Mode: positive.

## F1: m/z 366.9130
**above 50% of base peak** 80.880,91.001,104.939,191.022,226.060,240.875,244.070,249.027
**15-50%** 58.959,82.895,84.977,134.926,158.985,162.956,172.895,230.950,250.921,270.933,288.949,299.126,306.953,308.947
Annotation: Reads as inorganic or metal-containing ion. (p = 0.65). Observed at 455 s.

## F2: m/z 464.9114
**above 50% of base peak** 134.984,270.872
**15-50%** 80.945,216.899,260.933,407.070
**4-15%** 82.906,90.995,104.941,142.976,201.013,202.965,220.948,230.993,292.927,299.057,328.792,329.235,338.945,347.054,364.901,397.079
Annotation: Reads as inorganic or metal-containing ion. (p = 0.65). Observed at 452 s.

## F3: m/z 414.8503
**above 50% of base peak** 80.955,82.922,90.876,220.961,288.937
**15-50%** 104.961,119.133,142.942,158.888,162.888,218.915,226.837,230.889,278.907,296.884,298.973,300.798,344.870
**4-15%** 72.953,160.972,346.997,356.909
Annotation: Reads as inorganic or metal-containing ion. (p = 0.65). Observed at 455 s.

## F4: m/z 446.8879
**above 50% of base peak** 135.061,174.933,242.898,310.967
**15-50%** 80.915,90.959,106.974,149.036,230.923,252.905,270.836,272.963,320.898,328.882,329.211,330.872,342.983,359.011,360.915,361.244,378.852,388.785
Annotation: Reads as inorganic or metal-containing ion. (p = 0.65). Observed at 453 s.

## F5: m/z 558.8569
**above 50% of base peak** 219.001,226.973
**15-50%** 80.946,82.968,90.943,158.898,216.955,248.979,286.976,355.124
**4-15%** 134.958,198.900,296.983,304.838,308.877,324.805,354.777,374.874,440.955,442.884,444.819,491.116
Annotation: Reads as inorganic or metal-containing ion. (p = 0.65). Observed at 454 s.

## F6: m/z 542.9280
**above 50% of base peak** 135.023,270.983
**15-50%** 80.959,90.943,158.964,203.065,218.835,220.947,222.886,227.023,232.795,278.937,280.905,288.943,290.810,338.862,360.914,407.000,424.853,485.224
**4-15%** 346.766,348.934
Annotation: Reads as inorganic or metal-containing ion. (p = 0.65). Observed at 453 s.

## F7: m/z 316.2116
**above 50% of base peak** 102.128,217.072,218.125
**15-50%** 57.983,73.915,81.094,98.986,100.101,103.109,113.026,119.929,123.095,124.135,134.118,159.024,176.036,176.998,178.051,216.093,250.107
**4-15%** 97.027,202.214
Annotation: Ion formula probably C16H30NO5+. A better scan would help confirm this. Some main peaks are unassigned, so the spectrum may be mixed. Observed at 454 s.

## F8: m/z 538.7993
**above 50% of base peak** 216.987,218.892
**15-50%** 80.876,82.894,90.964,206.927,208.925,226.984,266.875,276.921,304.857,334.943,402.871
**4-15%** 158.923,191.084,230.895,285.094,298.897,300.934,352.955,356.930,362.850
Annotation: Reads as inorganic or metal-containing ion. (p = 0.65). Observed at 453 s.

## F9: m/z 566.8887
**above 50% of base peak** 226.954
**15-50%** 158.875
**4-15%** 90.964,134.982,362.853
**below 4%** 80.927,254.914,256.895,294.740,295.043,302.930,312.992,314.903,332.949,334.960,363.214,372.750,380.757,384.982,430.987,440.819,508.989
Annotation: Reads as inorganic or metal-containing ion. (p = 0.65). Observed at 454 s.

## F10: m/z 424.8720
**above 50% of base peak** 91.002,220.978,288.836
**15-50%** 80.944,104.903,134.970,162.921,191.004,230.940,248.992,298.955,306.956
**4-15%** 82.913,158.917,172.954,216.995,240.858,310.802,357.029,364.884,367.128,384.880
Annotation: Reads as inorganic or metal-containing ion. (p = 0.65). Observed at 453 s.

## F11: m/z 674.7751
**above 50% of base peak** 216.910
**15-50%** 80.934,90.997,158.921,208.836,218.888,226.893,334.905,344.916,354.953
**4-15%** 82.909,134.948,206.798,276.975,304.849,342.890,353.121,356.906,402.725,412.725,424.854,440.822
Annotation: Reads as inorganic or metal-containing ion. (p = 0.65). Observed at 452 s.

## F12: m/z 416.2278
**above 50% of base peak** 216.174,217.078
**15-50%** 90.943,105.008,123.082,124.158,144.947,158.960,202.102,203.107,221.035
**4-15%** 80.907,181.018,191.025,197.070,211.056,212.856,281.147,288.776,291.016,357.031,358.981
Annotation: Composition C20H34NO8+; not identified further. A better scan would help confirm this. Some main peaks are unassigned, so the spectrum may be mixed. Observed at 454 s.

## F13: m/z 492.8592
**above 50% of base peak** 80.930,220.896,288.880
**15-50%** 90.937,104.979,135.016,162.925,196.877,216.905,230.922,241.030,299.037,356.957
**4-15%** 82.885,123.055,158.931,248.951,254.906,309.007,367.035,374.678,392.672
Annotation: Reads as inorganic or metal-containing ion. (p = 0.65). Observed at 454 s.

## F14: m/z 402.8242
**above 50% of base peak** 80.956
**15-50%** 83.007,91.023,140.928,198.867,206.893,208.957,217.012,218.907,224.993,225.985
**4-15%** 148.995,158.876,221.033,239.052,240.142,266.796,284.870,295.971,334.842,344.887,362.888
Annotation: Reads as inorganic or metal-containing ion. A better scan would help confirm this. (p = 0.78). Observed at 453 s.

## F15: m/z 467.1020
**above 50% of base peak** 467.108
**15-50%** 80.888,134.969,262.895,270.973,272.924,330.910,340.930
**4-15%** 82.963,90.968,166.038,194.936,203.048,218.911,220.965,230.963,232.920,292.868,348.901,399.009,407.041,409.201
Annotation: Reads as inorganic or metal-containing ion. (p = 0.65). Observed at 454 s.

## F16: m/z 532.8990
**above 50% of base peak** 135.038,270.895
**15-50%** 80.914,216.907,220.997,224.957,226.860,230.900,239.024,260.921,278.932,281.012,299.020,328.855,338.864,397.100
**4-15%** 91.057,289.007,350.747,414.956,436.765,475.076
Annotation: Reads as inorganic or metal-containing ion. (p = 0.65). Observed at 453 s.

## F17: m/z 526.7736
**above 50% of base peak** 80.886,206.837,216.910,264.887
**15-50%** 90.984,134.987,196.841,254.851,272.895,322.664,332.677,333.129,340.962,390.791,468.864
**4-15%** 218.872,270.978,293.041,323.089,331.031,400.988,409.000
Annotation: Reads as inorganic or metal-containing ion. (p = 0.65). Observed at 454 s.

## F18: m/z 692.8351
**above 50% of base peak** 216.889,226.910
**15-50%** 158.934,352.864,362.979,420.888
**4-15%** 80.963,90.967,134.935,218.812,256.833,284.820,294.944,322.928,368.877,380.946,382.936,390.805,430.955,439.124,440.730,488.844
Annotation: Reads as inorganic or metal-containing ion. (p = 0.65). Observed at 453 s.

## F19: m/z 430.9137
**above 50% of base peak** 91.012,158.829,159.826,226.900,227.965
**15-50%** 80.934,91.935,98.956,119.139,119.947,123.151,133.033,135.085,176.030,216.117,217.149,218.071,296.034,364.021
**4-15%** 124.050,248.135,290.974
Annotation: Likely salt cluster ion: C6H6O12Na7+. A better scan would help confirm this. (p = 0.83). Observed at 453 s.

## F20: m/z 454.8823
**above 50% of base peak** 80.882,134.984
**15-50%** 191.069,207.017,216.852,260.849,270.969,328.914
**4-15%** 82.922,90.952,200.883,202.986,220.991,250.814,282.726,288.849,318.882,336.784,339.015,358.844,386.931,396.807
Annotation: Reads as inorganic or metal-containing ion. (p = 0.65). Observed at 454 s.

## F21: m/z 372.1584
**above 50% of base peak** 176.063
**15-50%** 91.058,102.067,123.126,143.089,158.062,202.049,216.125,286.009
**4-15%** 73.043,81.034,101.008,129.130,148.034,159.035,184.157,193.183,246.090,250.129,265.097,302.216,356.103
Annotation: Composition C19H23ClN5O+; not identified further. A better scan would help confirm this. Observed at 453 s.

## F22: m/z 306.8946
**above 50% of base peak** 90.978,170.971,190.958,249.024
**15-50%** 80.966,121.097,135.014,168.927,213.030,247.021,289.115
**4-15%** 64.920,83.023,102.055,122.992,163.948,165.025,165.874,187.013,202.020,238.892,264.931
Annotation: Precursor loses C2H8NO4P to 165.874. No confident formula. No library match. Observed at 452 s.

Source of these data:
Sample origin: Homo sapiens
Mass spectrometer: Orbitrap Eclipse
Material: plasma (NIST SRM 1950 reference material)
Method: MS/MS in quadrupole linear ion trap
Dataset: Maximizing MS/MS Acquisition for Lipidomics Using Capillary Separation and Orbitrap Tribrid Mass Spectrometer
